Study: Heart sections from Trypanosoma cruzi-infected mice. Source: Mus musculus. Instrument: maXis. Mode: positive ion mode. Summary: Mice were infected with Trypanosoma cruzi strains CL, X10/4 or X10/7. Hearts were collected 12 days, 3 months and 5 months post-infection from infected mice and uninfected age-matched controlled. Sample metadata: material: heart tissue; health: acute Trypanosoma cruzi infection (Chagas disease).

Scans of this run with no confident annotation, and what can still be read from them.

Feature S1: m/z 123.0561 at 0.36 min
78.033	7	C5H4N+ loss of CH3NO
80.050	65	C5H6N+ loss of HNCO
96.045	14	C5H6NO+ loss of HCN
106.033	4
123.056	100	C6H7N2O+ (precursor)
Call: [M+H]+ of C6H6N2O, probably Nicotinamide, NC(=O)c1cccnc1. (p = 0.90).
Candidates for C6H6N2O [M+H]+, with the chance of each: 90% Nicotinamide, NC(=O)c1cccnc1 | 10% not listed

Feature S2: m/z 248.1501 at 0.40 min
84.080	4
85.029	100	C4H5O2+
90.057	3
96.045	3
103.040	3
104.055	3
118.087	14	C5H12NO2+
121.037	3
123.054	26
124.060	4
129.075	4
132.076	3
140.976	3
144.104	4
182.997	3
189.074	7
193.061	3
248.147	15	C11H22NO5+ (precursor)
Call: A weak lead: CAR 4:0;O, C11H21NO5, [M+H]+. (p = 0.57)

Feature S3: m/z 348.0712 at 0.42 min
97.028	10	C5H5O2+
119.035	6
136.062	100
137.046	10
348.073	3	C10H15N5O7P+ (precursor)
Call: [M+H]+ of C10H14N5O7P, probably adenosine 5'-monophosphate, Nc1ncnc2c1ncn2C1OC(COP(=O)(O)O)C(O)C1O. Likely class: Purine nucleotides. (p = 0.77).
Candidates for C10H14N5O7P [M+H]+, with the chance of each: 77% adenosine 5'-monophosphate, Nc1ncnc2c1ncn2C1OC(COP(=O)(O)O)C(O)C1O | 4% 2'-Adenylic acid, Nc1ncnc2c1ncn2C1OC(CO)C(O)C1OP(=O)(O)O | 3% 3'-AMP, Nc1ncnc2c1ncn2C1OC(CO)C(OP(=O)(O)O)C1O | 16% not listed

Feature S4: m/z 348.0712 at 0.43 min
97.029	10	C5H5O2+
98.983	2
119.036	8
136.062	100
137.046	12
137.063	6
348.068	4	C10H15N5O7P+ (precursor)
Call: [M+H]+ of C10H14N5O7P, probably adenosine 5'-monophosphate, Nc1ncnc2c1ncn2C1OC(COP(=O)(O)O)C(O)C1O. Likely class: Purine nucleotides. (p = 0.80).
Candidates for C10H14N5O7P [M+H]+, with the chance of each: 80% adenosine 5'-monophosphate, Nc1ncnc2c1ncn2C1OC(COP(=O)(O)O)C(O)C1O | 3% 3'-AMP, Nc1ncnc2c1ncn2C1OC(CO)C(OP(=O)(O)O)C1O | 17% not listed

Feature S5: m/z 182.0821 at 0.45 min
91.054	100	C7H7+ benzyl/tropylium
95.048	23	C6H7O+ loss of C3H5NO2
98.984	14
105.046	17
107.017	8
109.068	15
119.051	36
123.044	11	C7H7O2+ loss of C2H5NO
124.998	7
136.076	57	C8H10NO+ tyrosine immonium
143.011	6
147.046	8
151.060	8
165.055	17	C9H9O3+ loss of NH3
172.934	6
174.996	7
176.985	7
182.080	7	C9H12NO3+ (precursor)
Call: [M+H]+ of C9H11NO3, probably Tyrosine, NC(Cc1ccc(O)cc1)C(=O)O. This scan alone may not settle the call. (p = 0.83).
Candidates for C9H11NO3 [M+H]+, with the chance of each: 83% Tyrosine, NC(Cc1ccc(O)cc1)C(=O)O | 17% not listed

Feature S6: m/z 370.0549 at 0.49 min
76.041	15
84.044	42	C4H6NO+
84.081	21	C5H10N+
111.034	15
112.056	15
113.035	16
128.018	17
130.052	37
131.045	22
136.076	46
137.045	100
138.048	30
154.941	17
190.979	19
231.040	40
292.075	16
319.065	16
370.054	20	C10H14N5NaO7P+ (precursor)
Call: Ion formula probably C10H14N5NaO7P+. Another ion of the same compound would help confirm this. (p = 0.74)

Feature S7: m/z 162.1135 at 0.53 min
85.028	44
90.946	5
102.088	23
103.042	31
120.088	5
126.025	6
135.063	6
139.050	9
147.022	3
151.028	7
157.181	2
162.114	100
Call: Ion formula probably C7H16NO3+. This scan alone may not settle the call.

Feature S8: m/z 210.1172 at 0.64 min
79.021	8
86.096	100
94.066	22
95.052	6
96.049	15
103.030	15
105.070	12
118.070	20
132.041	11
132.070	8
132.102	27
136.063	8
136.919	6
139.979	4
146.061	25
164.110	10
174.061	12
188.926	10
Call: By mass alone: 86.096 C5H12N+. Tentative formulas, best first: C8H20NO3S+, score 0.09. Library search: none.

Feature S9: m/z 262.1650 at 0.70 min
85.029	100	C4H5O2+
86.019	7
86.096	9	C5H12N+
91.040	10	C3H7O3+
95.019	5
133.021	7
136.076	7	C8H10NO+
138.049	5
141.116	7
144.100	6
162.971	22
188.128	8	C9H18NO3+ loss of C3H6O2
189.015	10
208.980	9
229.020	8
252.155	9
256.014	9
262.166	15	C12H24NO5+ (precursor)
Call: Ion formula probably C12H24NO5+. This scan alone may not settle the call. (p = 0.89)

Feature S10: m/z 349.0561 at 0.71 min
97.029	11	C5H5O2+
98.985	2
110.034	2
119.035	9
120.080	4	C8H10N+
136.063	51
137.045	100
Call: [M+H]+ of C10H13N4O8P; best candidate, uncertain: Inosine-5'-monophosphate, O=c1nc[nH]c2c1ncn2C1OC(COP(=O)(O)O)C(O)C1O. (p = 0.67).
Candidates for C10H13N4O8P [M+H]+, with the chance of each: 67% Inosine-5'-monophosphate, O=c1nc[nH]c2c1ncn2C1OC(COP(=O)(O)O)C(O)C1O | 33% not listed

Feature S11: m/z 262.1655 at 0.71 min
85.029	100	C4H5O2+
86.096	7	C5H12N+
100.941	5
119.021	7
129.077	6
136.064	14
144.105	5
145.051	8	C6H9O4+
149.008	5
178.066	6
185.081	5	C9H13O4+ loss of C3H11NO
186.965	7
188.920	10
205.930	4
215.948	4
219.057	5
250.887	4
251.888	5
Call: Ion formula probably C12H24NO5+. This scan alone may not settle the call. (p = 0.87)

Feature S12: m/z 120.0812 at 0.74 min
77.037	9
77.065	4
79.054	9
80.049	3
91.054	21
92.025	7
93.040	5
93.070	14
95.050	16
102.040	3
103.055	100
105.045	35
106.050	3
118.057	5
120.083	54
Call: Neutral losses: NH3 to 103.055, HCN to 93.070. By mass alone: 103.055 C8H7+. No confident formula. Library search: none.

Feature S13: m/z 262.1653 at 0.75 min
85.028	100	C4H5O2+
86.028	10
91.048	15
120.081	14	C8H10N+
129.079	9
147.096	11
149.079	10
150.063	11
157.102	10
160.079	9
189.167	12
192.984	10
195.972	9
232.870	11
239.003	10
242.935	12
244.122	12
262.167	50	C12H24NO5+ (precursor)
Call: Ion C12H24NO5+, likely [M+H]+ of C12H23NO5; structure open. This scan alone may not settle the call. (p = 0.76)

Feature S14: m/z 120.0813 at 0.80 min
77.038	8	C6H5+ loss of C2H5N
91.053	24	C7H7+ loss of CH3N
92.050	5	C6H6N+ loss of C2H4
93.070	10	C7H9+ loss of HCN
95.048	5
102.045	3
102.090	2
103.055	100	C8H7+ loss of NH3
105.046	17
106.047	8
120.082	32	C8H10N+ (precursor)
Call: Ion formula C8H10N+; adduct and structure open. This scan alone may not settle the call. (p = 0.96)

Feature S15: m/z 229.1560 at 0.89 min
79.022	7
85.030	10	C4H5O2+
90.949	6
96.080	14	C6H10N+
97.060	4
98.063	4
114.055	13	C5H8NO2+
114.093	10
116.072	7	C5H10NO2+
116.964	6
124.077	6	C7H10NO+
127.977	3
136.936	3
142.087	100	C7H12NO2+ loss of C4H9NO
154.967	4
158.959	3
163.947	4
229.155	81	C11H21N2O3+ (precursor)
Call: Ion C11H21N2O3+, likely [M+H]+ of C11H20N2O3; structure open. This scan alone may not settle the call. (p = 0.70)

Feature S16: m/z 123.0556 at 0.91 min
78.037	8
80.049	99	C5H6N+ loss of HNCO
95.063	3
96.043	37	C5H6NO+ loss of HCN
106.029	4
123.056	100	C6H7N2O+ (precursor)
Call: [M+H]+ of C6H6N2O, probably Nicotinamide, NC(=O)c1cccnc1. Likely class: Pyridines and derivatives. (p = 0.89).
Candidates for C6H6N2O [M+H]+, with the chance of each: 89% Nicotinamide, NC(=O)c1cccnc1 | 11% not listed

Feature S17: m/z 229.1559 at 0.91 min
85.028	4	C4H5O2+
96.081	19	C6H10N+
97.090	6
98.060	14	C5H8NO+
114.056	19	C5H8NO2+
114.093	6
116.071	16	C5H10NO2+
118.982	4
124.076	7	C7H10NO+
128.074	5
128.950	5
142.086	100	C7H12NO2+ loss of C4H9NO
153.958	5
160.978	5
178.987	4
179.996	4
181.946	5
229.155	100	C11H21N2O3+ (precursor)
Call: [M]+ of C11H21N2O3; best candidate, uncertain: Tmap, CC(C(=O)N1CCCC1C(=O)[O-])[N+](C)(C)C. (p = 0.66).
Candidates, with the chance of each: 66% Tmap, CC(C(=O)N1CCCC1C(=O)[O-])[N+](C)(C)C as [M]+ | 3% C[N+](C)(C)CCC(=O)N1CCCC1C(=O)O as [M]+ (in silico) | 31% not listed

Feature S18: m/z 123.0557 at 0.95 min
78.032	11	C5H4N+ loss of CH3NO
80.050	97	C5H6N+ loss of HNCO
81.046	2
95.067	3
96.046	29	C5H6NO+ loss of HCN
97.049	2
123.055	100	C6H7N2O+ (precursor)
Call: [M+H]+ of C6H6N2O, probably Nicotinamide, NC(=O)c1cccnc1. Likely class: Pyridines and derivatives. (p = 0.89).
Candidates for C6H6N2O [M+H]+, with the chance of each: 89% Nicotinamide, NC(=O)c1cccnc1 | 11% not listed

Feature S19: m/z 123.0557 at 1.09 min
78.034	5	C5H4N+ loss of CH3NO
80.050	100	C5H6N+ loss of HNCO
95.063	3
96.045	37	C5H6NO+ loss of HCN
105.043	3
105.071	3
123.056	100	C6H7N2O+ (precursor)
Call: [M+H]+ of C6H6N2O; a weak lead is Nicotinamide, NC(=O)c1cccnc1 or something close to it. Likely class: Pyridines and derivatives. (p = 0.61).
Candidates for C6H6N2O [M+H]+, with the chance of each: 44% Nicotinamide, NC(=O)c1cccnc1 | 4% Isonicotinamide, NC(=O)c1ccncc1 | 52% not listed

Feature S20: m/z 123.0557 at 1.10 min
78.033	9	C5H4N+ loss of CH3NO
80.049	67	C5H6N+ loss of HNCO
81.051	3
95.064	8
96.044	28	C5H6NO+ loss of HCN
105.044	4	C6H5N2+ loss of H2O
123.055	100	C6H7N2O+ (precursor)
Call: [M+H]+ of C6H6N2O, probably Nicotinamide, NC(=O)c1cccnc1. (p = 0.90).
Candidates for C6H6N2O [M+H]+, with the chance of each: 90% Nicotinamide, NC(=O)c1cccnc1 | 10% not listed

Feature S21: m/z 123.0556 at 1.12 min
78.034	5	C5H4N+ loss of CH3NO
79.041	9
80.049	100	C5H6N+ loss of HNCO
96.045	28	C5H6NO+ loss of HCN
105.041	3
106.027	3
123.057	94	C6H7N2O+ (precursor)
Call: [M+H]+ of C6H6N2O, probably Nicotinamide, NC(=O)c1cccnc1. Likely class: Pyridines and derivatives. (p = 0.90).
Candidates for C6H6N2O [M+H]+, with the chance of each: 90% Nicotinamide, NC(=O)c1cccnc1 | 10% not listed

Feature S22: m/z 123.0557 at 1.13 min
78.035	5	C5H4N+ loss of CH3NO
78.996	3
79.042	3
80.050	84	C5H6N+ loss of HNCO
91.055	3
95.059	4	C5H7N2+ loss of CO
96.044	24	C5H6NO+ loss of HCN
97.047	5
106.031	5
123.056	100	C6H7N2O+ (precursor)
Call: [M+H]+ of C6H6N2O, probably Nicotinamide, NC(=O)c1cccnc1. Likely class: Pyridines and derivatives. (p = 0.89).
Candidates for C6H6N2O [M+H]+, with the chance of each: 89% Nicotinamide, NC(=O)c1cccnc1 | 11% not listed

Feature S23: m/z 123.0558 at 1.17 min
78.034	20	C5H4N+ loss of CH3NO
78.101	2
80.049	94	C5H6N+ loss of HNCO
80.108	2
81.053	8
94.877	3
95.867	3
96.043	28	C5H6NO+ loss of HCN
97.047	3
123.055	100	C6H7N2O+ (precursor)
Call: [M+H]+ of C6H6N2O, probably Nicotinamide, NC(=O)c1cccnc1. (p = 0.90).
Candidates for C6H6N2O [M+H]+, with the chance of each: 90% Nicotinamide, NC(=O)c1cccnc1 | 10% not listed

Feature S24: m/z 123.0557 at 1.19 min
78.032	8
80.050	69	C5H6N+ loss of HNCO
96.045	40	C5H6NO+ loss of HCN
105.043	3
105.069	4
123.056	100	C6H7N2O+ (precursor)
Call: [M+H]+ of C6H6N2O, probably Nicotinamide, NC(=O)c1cccnc1. (p = 0.89).
Candidates for C6H6N2O [M+H]+, with the chance of each: 89% Nicotinamide, NC(=O)c1cccnc1 | 11% not listed

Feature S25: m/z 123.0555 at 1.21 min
78.033	12	C5H4N+ loss of CH3NO
80.050	61	C5H6N+ loss of HNCO
81.053	3
96.045	19	C5H6NO+ loss of HCN
99.003	2
110.059	3
115.038	3
119.009	3
123.056	100	C6H7N2O+ (precursor)
Call: [M+H]+ of C6H6N2O, probably Nicotinamide, NC(=O)c1cccnc1. (p = 0.89).
Candidates for C6H6N2O [M+H]+, with the chance of each: 89% Nicotinamide, NC(=O)c1cccnc1 | 11% not listed
